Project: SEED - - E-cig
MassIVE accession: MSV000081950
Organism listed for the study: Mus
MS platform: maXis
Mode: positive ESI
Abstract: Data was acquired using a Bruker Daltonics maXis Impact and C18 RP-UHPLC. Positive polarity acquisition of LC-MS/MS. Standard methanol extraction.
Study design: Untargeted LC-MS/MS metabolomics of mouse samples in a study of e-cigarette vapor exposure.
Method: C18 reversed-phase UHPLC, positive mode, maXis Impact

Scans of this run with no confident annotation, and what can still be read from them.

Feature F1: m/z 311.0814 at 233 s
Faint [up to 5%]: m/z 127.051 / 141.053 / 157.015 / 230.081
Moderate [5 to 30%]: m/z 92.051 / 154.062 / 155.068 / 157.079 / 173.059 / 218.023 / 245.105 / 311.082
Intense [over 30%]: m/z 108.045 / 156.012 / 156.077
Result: Likely Sulfadimethoxine, COc1cc(NS(=O)(=O)c2ccc(N)cc2)nc(OC)n1 (C12H14N4O4S, [M+H]+). Class: Benzene and substituted derivatives. Estimated probability 0.79.
Annotated peaks: 311.082: precursor; 218.023: C6H8N3O4S+ from *S(=O)(=O)Nc1cc(OC)nc(OC)n1; 156.012: C6H6NO2S+ from *S(=O)(=O)c1ccc(N)cc1; 108.045: C6H6NO+
Candidates for C12H14N4O4S [M+H]+, with the chance of each: Sulfadimethoxine, COc1cc(NS(=O)(=O)c2ccc(N)cc2)nc(OC)n1 (0.79); sulphamoprine, COc1cc(OC)nc(NS(=O)(=O)c2ccc(N)cc2)n1 (0.09); Sulfadoxine, COc1ncnc(NS(=O)(=O)c2ccc(N)cc2)c1OC (0.05); something else (0.07)

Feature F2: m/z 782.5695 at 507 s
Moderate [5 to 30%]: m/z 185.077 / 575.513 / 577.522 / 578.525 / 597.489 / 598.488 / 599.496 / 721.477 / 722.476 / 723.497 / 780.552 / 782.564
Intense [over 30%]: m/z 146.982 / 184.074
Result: Tentative composition C44H81NO8P+. Class: Glycerophospholipids. Estimated probability 0.70.
Annotated peaks: 782.564: precursor; 723.497: C41H72O8P+; 598.488: C35H69NO4P+; 184.074: C12H10NO+; 146.982: C4H4O4P+

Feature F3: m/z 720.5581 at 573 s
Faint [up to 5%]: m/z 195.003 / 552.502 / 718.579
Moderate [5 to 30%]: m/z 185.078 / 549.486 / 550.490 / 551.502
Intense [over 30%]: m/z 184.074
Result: Tentative composition C39H79NO8P+. Estimated probability 0.51.
Annotated peaks: 551.502: C35H67O4+; 550.490: C31H69NO4P+; 549.486: C35H65O4+
